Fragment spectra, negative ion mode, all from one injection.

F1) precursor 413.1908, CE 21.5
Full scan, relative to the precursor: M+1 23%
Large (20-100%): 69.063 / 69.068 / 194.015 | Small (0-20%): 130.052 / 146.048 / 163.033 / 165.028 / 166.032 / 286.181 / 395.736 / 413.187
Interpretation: Ion formula probably C23H29N2O3S-. Elutes at 4.2 min.
Candidates for C23H30N2O3S [M-H]-, with the chance of each: Cc1ccc2nc(S(=O)(=O)Cc3cc(C(C)(C)C)c(O)c(C(C)(C)C)c3)[nH]c2c1 (in silico) (0.15); something else (0.85)

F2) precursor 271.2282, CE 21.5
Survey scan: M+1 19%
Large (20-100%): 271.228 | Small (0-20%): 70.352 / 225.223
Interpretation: Neutral losses: CH2O2 to 225.223. The ion is C16H31O3-. Class: Fatty Acyls. This scan alone may not settle the call. Elutes at 4.2 min.

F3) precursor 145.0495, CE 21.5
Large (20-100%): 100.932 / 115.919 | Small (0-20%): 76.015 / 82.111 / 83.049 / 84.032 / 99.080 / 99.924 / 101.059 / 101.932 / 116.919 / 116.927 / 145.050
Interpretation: Likely inorganic or metal-containing ion. The spectrum may be mixed. Elutes at 4.2 min.

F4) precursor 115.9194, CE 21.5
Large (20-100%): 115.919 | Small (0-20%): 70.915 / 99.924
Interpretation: Likely inorganic or metal-containing ion. This scan alone may not settle the call. Elutes at 4.3 min.

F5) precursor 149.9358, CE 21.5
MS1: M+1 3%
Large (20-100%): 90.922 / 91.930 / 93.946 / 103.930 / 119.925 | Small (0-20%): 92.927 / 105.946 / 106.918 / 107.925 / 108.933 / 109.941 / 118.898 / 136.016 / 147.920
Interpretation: Likely inorganic or metal-containing ion. Elutes at 4.3 min.

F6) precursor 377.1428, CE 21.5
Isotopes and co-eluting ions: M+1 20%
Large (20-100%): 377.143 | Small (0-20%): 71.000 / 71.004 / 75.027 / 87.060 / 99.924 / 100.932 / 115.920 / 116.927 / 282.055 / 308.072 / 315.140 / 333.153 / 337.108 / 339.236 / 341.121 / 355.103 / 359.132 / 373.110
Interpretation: Probably not a sample metabolite as such: iron adduct ion, FeC16H32NO3Cl-. Elutes at 4.3 min.

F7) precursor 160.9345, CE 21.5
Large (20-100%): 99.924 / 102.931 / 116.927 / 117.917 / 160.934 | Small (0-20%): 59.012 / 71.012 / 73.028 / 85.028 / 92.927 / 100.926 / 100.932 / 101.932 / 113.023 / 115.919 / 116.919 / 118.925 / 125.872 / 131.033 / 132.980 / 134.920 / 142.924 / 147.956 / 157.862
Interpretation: Likely inorganic or metal-containing ion. The spectrum may be mixed. Elutes at 4.3 min.

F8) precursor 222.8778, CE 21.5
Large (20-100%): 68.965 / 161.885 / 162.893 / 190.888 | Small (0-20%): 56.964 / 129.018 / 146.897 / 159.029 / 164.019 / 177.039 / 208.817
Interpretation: Likely inorganic or metal-containing ion. Elutes at 4.3 min.

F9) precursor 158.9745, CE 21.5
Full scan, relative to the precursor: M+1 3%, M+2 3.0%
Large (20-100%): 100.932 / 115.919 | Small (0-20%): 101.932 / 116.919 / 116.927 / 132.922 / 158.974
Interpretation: Likely inorganic or metal-containing ion. Elutes at 4.3 min.

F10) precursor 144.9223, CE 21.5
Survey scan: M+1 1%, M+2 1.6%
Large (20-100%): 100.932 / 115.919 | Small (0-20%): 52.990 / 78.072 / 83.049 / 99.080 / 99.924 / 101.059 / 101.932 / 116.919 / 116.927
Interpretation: Likely inorganic or metal-containing ion. Elutes at 4.3 min.

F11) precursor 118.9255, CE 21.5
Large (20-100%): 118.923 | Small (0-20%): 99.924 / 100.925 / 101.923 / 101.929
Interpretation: Likely inorganic or metal-containing ion. The spectrum may be mixed. Elutes at 4.3 min.

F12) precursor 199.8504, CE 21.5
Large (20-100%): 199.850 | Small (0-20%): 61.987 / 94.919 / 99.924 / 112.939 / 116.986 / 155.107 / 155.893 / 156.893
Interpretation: Likely inorganic or metal-containing ion. Elutes at 4.3 min.

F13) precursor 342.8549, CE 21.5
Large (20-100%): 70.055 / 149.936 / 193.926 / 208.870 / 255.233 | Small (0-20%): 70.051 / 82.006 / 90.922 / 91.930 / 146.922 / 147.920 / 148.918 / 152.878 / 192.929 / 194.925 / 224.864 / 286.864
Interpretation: Likely inorganic or metal-containing ion. Elutes at 4.3 min.

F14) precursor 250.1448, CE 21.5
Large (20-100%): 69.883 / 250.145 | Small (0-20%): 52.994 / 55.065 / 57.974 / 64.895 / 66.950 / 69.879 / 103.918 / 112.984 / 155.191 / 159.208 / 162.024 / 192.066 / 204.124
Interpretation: Likely inorganic or metal-containing ion. This scan alone may not settle the call. The spectrum may be mixed. Elutes at 4.3 min.

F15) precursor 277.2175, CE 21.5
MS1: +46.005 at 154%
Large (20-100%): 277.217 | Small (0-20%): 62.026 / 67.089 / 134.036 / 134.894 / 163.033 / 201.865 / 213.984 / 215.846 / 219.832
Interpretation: Ion formula probably C18H29O2-. Elutes at 4.4 min.

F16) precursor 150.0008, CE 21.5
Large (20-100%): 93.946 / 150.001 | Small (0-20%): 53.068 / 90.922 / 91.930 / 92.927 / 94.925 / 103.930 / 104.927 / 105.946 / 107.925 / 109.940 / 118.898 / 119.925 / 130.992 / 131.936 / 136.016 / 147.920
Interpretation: Likely inorganic or metal-containing ion. The spectrum may be mixed. Elutes at 4.4 min.

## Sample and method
Source: Solanum lycopersicum
Mass spectrometer: Thermo Q Exactive Plus Orbitrap
Run details: strain: Moneymaker; treatment: control (no waterlogging); extract: isopropanol/chloroform/methanol lipid extraction; method: C30 reversed phase, negative mode; material: roots
Project: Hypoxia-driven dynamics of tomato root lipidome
